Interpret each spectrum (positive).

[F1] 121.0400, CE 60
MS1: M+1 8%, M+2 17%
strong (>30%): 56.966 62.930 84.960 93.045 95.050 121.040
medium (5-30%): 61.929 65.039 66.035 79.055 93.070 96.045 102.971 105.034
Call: Likely Urocanic acid, O=C(O)C=Cc1cnc[nH]1 (C6H6N2O2, [M+H-H2O]+). Some main peaks are unassigned, so the spectrum may be mixed. tR 133 s.

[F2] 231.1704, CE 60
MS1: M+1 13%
strong (>30%): 84.081 [C5H10N+] 231.170 [C11H23N2O3+ precursor]
medium (5-30%): 55.935 56.050 [C3H6N+] 58.066 [C3H8N+ dimethyliminium] 60.045 [C2H6NO+] 60.082 [C3H10N+ protonated trimethylamine] 67.055 [C5H7+] 70.066 [C4H8N+] 72.938 82.066 [C5H8N+] 86.097 [C5H12N+] 126.091 [C7H12NO+] 130.086 [C6H12NO2+]
Call: Likely (5-acetamido-5-carboxypentyl)-trimethylazanium, CC(=O)NC(CCCC[N+](C)(C)C)C(=O)O (C11H23N2O3, [M]+). Likely class: Carboxylic acids and derivatives. Estimated probability 0.73. tR 120 s.
Ranked candidates for C11H23N2O3 [M]+: (5-acetamido-5-carboxypentyl)-trimethylazanium, CC(=O)NC(CCCC[N+](C)(C)C)C(=O)O (73%) | not listed (27%)

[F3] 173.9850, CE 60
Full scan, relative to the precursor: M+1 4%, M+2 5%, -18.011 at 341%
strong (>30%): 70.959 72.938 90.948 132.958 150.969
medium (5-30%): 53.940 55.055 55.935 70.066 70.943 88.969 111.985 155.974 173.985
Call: Likely inorganic or metal-containing ion. Estimated probability 0.80. tR 137 s.

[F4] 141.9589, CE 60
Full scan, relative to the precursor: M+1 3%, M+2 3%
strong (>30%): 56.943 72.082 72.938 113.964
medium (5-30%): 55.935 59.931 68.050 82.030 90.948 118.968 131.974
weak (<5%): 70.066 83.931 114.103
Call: Likely inorganic or metal-containing ion. Estimated probability 0.80. tR 147 s.

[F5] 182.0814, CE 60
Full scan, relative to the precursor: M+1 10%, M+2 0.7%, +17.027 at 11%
strong (>30%): 87.045 [C4H7O2+ loss of C5H5NO] 96.045 [C5H6NO+ loss of C4H6O2] 182.081 [C9H12NO3+ precursor]
medium (5-30%): 56.943 68.050 [C4H6N+] 72.938 90.948 91.055 [C7H7+ loss of C2H5NO3] 113.964 131.974
weak (<5%): 70.066 [C4H8N+] 95.050 [C6H7O+ loss of C3H5NO2] 119.049 136.076 [C8H10NO+ loss of CH2O2]
Call: Tentative composition C9H12NO3+. Estimated probability 0.61. tR 143 s.
Ranked candidates for C9H11NO3 [M+H]+: 4-(2-Formyl-1H-pyrrol-1-yl)butanoic acid, O=Cc1cccn1CCCC(=O)O (15%) | not listed (85%)

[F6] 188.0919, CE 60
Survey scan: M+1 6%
strong (>30%): 55.055 [C4H7+] 82.066 [C5H8N+] 128.071 [C6H10NO2+ loss of C2H4O2] 188.092 [C8H14NO4+ precursor]
medium (5-30%): 56.943 70.066 [C4H8N+] 72.082 [C4H10N+] 72.938 84.082 [C5H10N+] 109.053 [C6H7NO+•] 124.076 [C7H10NO+ loss of CH2O2 + H2O] 125.048 [C6H7NO2+•] 142.087 [C7H12NO2+ loss of CH2O2] 152.070 [C8H10NO2+ loss of 2 H2O]
Call: C8H14NO4+; most likely C8H13NO4 as [M+H]+. No structure assigned. Estimated probability 0.85. tR 139 s.

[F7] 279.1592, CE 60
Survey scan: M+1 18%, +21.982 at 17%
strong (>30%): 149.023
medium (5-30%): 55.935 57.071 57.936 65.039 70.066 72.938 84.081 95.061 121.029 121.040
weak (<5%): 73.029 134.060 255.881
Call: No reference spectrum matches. No formula scored well. Low-mass fragments fit 95.061 C5H7N2+, 84.081 C5H10N+, 70.066 C4H8N+. tR 139 s.

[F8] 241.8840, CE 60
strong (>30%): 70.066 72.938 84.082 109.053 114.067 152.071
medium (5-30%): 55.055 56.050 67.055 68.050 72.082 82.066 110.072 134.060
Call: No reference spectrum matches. No formula scored well. The spectrum may be mixed. tR 141 s.

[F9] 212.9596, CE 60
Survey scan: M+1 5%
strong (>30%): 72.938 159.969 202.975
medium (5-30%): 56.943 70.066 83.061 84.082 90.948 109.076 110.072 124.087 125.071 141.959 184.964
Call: Likely inorganic or metal-containing ion. Estimated probability 0.80. tR 125 s.

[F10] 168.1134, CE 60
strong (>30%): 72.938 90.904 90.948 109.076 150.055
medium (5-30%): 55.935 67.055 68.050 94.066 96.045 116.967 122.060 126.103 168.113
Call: C8H14N3O+; most likely C8H13N3O as [M+H]+. No structure assigned. The spectrum may be mixed. tR 135 s.

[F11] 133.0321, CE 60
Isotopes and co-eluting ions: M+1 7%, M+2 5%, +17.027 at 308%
strong (>30%): 61.012 [C2H5S+ loss of C3H4O2] 87.027 [C4H7S+ loss of CH2O2] 133.032 [C5H9O2S+ precursor]
medium (5-30%): 53.040 [C4H5+ loss of CH4O2S] 57.034 [C3H5O+ loss of C2H4OS] 57.936 58.996 [C2H3S+ loss of C3H6O2] 72.004 72.938 73.931 73.938 74.938 85.011 [C4H5S+ loss of CH4O2] 85.029 [C4H5O2+ loss of CH4S]
Call: C5H9O2S+; most likely C5H8O2S as [M+H]+. No structure assigned. Estimated probability 0.89. tR 129 s.
Ranked candidates for C5H8O2S [M+H]+: 3-methylsulfanyloxolan-2-one, CSC1CCOC1=O (42%) | not listed (58%)

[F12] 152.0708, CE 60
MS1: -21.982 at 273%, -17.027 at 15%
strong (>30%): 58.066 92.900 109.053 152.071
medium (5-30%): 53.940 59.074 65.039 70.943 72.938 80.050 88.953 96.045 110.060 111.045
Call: Tentative composition C8H10NO2+. A better scan would help confirm this. tR 118 s.

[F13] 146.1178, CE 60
strong (>30%): 55.055 [C4H7+ loss of C3H9NO2] 55.935 60.082 [C3H10N+ loss of C4H6O2] 69.071 [C5H9+ loss of C2H7NO2] 84.081 [C5H10N+ loss of C2H6O2] 128.951 146.118 [C7H16NO2+ precursor]
medium (5-30%): 59.050 [C3H7O+ loss of C4H9NO] 59.931 73.029 [C3H5O2+ loss of C4H11N] 83.050 [C5H7O+ loss of C2H9NO] 88.969 101.060 [C5H9O2+ loss of C2H7N] 118.968
Call: Composition C7H16NO2+; not identified further. Estimated probability 0.98. The spectrum may be mixed. tR 122 s.

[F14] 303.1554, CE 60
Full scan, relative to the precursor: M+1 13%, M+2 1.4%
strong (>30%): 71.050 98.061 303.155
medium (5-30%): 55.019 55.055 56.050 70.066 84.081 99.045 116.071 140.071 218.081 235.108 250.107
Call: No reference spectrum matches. Formula candidates: C13H23N2O6+ (score 0.65, explains 66%). The first would be C13H22N2O6 as [M+H]+. If C13H23N2O6+: fragment formulas: 218.081 C12H12NO3+, 140.071 C7H10NO2+, 116.071 C5H10NO2+, 99.045 C5H7O2+, 98.061 C5H8NO+, 84.081 C5H10N+, 71.050 C4H7O+, 70.066 C4H8N+, 56.050 C3H6N+, 55.055 C4H7+, 55.019 C3H3O+. tR 135 s.

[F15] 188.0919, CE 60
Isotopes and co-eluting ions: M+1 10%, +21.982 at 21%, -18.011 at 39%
strong (>30%): 55.935 56.943 70.066 [C4H8N+] 72.938 84.081 [C5H10N+] 90.948 113.964 128.071 [C6H10NO2+ loss of C2H4O2] 188.091 [C8H14NO4+ precursor]
medium (5-30%): 82.066 [C5H8N+] 83.050 [C5H7O+] 84.045 [C4H6NO+] 110.060 [C6H8NO+ loss of C2H6O3] 170.093
Call: Tentative composition C8H14NO4+. A better scan would help confirm this. Estimated probability 0.74. tR 118 s.

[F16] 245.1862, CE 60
strong (>30%): 70.066 [C4H8N+] 71.061 [C3H7N2+] 84.081 [C5H10N+] 245.186 [C12H25N2O3+ precursor]
medium (5-30%): 56.050 [C3H6N+] 58.066 [C3H8N+] 60.082 [C3H10N+] 67.055 [C5H7+] 71.050 [C4H7O+] 72.082 [C4H10N+] 115.087 [C5H11N2O+] 116.071 [C5H10NO2+] 130.086 [C6H12NO2+] 158.081 [C7H12NO3+ loss of C5H13N]
Call: Tentative composition C12H25N2O3+. This spectrum alone may not be enough to confirm it. Estimated probability 0.84. The spectrum may be mixed. tR 145 s.

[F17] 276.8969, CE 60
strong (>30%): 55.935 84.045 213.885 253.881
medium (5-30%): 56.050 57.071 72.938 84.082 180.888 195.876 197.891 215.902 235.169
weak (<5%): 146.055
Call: Likely inorganic or metal-containing ion. Estimated probability 0.80. tR 118 s.

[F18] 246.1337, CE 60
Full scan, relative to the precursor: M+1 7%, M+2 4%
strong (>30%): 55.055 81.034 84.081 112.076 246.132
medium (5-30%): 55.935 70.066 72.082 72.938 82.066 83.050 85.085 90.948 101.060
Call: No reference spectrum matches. No formula scored well. Neutral losses: C6H10O5 to 84.081. Low-mass fragments fit 112.076 C6H10NO+, 101.060 C5H9O2+, 84.081 C5H10N+, 83.050 C5H7O+, 82.066 C5H8N+, 81.034 C5H5O+, 72.082 C4H10N+, 70.066 C4H8N+. tR 131 s.

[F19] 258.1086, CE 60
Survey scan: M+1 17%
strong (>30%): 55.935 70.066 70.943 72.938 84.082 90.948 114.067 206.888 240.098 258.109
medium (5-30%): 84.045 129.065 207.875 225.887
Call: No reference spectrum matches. No formula scored well. Low-mass fragments fit 114.067 C4H8N3O+, 84.082 C5H10N+, 84.045 C4H6NO+, 70.066 C4H8N+. tR 118 s.

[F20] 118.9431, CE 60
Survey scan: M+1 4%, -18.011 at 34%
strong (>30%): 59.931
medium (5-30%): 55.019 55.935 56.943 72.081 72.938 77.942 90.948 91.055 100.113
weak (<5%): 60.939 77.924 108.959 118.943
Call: Likely inorganic or metal-containing ion. Estimated probability 0.80. tR 135 s.

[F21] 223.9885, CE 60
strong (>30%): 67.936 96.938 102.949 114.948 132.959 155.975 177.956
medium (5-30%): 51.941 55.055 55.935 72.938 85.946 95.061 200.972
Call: Likely inorganic or metal-containing ion. Estimated probability 0.80. tR 137 s.

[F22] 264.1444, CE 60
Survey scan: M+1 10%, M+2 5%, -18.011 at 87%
strong (>30%): 55.055 [C4H7+] 81.034 [C5H5O+] 84.082 [C5H10N+] 112.076 [C6H10NO+] 246.134
medium (5-30%): 56.050 [C3H6N+] 59.050 [C3H7O+] 67.055 [C5H7+] 69.034 [C4H5O+] 80.050 [C5H6N+] 82.066 [C5H8N+] 83.050 [C5H7O+] 100.076 [C5H10NO+] 101.060 [C5H9O2+]
Call: C11H22NO6+; most likely C11H21NO6 as [M+H]+. No structure assigned. Estimated probability 0.85. tR 122 s.

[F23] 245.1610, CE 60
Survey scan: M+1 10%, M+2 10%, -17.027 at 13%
strong (>30%): 70.066 [C4H8N+] 71.061 [C3H7N2+] 84.081 [C5H10N+]
medium (5-30%): 56.050 [C3H6N+] 60.082 [C3H10N+] 67.055 [C5H7+] 71.050 [C4H7O+] 72.082 [C4H10N+] 74.024 [C2H4NO2+] 115.087 [C5H11N2O+] 116.071 [C5H10NO2+] 130.086 [C6H12NO2+] 158.081 [C7H12NO3+ loss of C3H9N3] 245.159 [C10H21N4O3+ precursor]
Call: C10H21N4O3+; most likely C10H20N4O3 as [M+H]+. No structure assigned. Likely class: Carboxylic acids and derivatives. Estimated probability 0.89. tR 147 s.
Ranked candidates for C10H20N4O3 [M+H]+: CN=C(NC)NCCCC(NC(C)=O)C(=O)O (in silico) (21%) | not listed (79%)

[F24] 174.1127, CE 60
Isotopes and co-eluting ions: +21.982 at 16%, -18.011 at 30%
strong (>30%): 55.055 [C4H7+] 70.066 [C4H8N+] 82.066 [C5H8N+ loss of C3H8O3] 156.102 [C8H14NO2+ loss of H2O]
medium (5-30%): 56.050 [C3H6N+] 59.050 [C3H7O+] 68.050 [C4H6N+] 72.938 84.081 [C5H10N+ loss of C3H6O3] 101.060 [C5H9O2+ loss of C3H7NO] 112.076 [C6H10NO+ loss of C2H6O2] 128.071 [C6H10NO2+ loss of C2H6O] 128.107 [C7H14NO+ loss of CH2O2] 174.113 [C8H16NO3+ precursor]
Call: C8H16NO3+; most likely C8H15NO3 as [M+H]+. No structure assigned. Estimated probability 0.74. tR 127 s.

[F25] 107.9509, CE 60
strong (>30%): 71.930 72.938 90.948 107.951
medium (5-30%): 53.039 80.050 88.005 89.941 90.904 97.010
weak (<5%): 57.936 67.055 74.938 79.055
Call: Likely inorganic or metal-containing ion. Estimated probability 0.80. tR 139 s.

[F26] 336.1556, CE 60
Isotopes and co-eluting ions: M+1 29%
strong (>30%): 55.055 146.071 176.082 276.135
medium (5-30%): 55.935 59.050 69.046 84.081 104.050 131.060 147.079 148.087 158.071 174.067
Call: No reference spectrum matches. No formula scored well. Neutral losses: C2H4O2 to 276.135. Low-mass fragments fit 174.067 C9H8N3O+, 104.050 C7H6N+, 84.081 C5H10N+, 59.050 C3H7O+. tR 133 s.

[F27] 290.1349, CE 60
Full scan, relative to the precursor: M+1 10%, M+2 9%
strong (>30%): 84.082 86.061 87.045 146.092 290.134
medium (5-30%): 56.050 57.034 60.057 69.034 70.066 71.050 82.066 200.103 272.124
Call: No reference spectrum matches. No formula scored well. Low-mass fragments fit 87.045 C4H7O2+, 86.061 C4H8NO+, 84.082 C5H10N+, 82.066 C5H8N+, 71.050 C4H7O+, 70.066 C4H8N+, 69.034 C4H5O+. tR 124 s.

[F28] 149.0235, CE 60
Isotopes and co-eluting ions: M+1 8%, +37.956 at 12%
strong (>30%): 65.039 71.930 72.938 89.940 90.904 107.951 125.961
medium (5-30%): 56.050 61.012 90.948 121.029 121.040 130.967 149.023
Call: Composition C8H5O3+; not identified further. Possibly formed in the source. Some main peaks are unassigned, so the spectrum may be mixed. tR 137 s.

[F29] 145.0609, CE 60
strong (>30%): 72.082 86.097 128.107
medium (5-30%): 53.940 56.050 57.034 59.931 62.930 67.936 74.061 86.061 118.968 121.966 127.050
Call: Tentative composition C5H9N2O3+. This spectrum alone may not be enough to confirm it. Some main peaks are unassigned, so the spectrum may be mixed. The spectrum may be mixed. tR 133 s.

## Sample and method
Organism or sample type: Rattus norvegicus
MS platform: Thermo Q Exactive Orbitrap
Run details: material: feces; health: CCl4-induced liver fibrosis; treatment: normal saline (CCl4 model control); time: 2 weeks; chromatography: Reversed phase; ACQUITY UPLC HSS T3 (100 x 2.1mm, 1.8um)
Title: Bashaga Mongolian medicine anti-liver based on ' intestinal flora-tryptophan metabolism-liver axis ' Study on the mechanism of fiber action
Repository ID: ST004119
